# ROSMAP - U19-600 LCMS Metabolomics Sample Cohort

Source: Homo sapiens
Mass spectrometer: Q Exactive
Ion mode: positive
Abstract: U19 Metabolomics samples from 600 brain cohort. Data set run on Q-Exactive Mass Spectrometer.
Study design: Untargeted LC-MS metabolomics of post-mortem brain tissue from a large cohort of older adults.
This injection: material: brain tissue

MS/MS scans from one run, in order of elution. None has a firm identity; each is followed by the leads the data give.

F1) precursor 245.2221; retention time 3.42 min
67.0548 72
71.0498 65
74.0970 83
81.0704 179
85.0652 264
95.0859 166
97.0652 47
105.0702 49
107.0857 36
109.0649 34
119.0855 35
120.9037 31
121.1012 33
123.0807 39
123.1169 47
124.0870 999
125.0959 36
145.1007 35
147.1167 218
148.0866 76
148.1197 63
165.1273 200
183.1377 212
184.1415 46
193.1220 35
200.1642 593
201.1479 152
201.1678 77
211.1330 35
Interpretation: Mass differences fit C2H7N to 200.1642. Low-mass fragments fit 85.0652 C5H9O+.

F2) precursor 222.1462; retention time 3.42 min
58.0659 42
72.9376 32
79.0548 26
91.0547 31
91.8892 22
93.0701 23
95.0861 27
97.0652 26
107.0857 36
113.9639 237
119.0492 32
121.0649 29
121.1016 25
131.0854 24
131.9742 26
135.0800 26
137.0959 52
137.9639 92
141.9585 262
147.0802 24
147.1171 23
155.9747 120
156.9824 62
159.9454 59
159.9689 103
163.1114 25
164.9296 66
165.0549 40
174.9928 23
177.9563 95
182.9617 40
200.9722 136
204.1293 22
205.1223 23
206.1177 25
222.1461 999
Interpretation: The ion is C11H21NNaO2+. Another ion of the same compound would help confirm this.

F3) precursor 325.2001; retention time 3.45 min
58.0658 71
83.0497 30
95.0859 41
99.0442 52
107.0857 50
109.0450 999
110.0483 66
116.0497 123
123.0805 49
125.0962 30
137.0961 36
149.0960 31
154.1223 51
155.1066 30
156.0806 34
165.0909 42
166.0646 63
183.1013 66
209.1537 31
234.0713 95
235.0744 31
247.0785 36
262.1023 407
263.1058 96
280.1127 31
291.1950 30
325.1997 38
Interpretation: Tentative composition C18H29O5+. This scan alone may not settle the call. Some main peaks are unassigned, so the spectrum may be mixed.
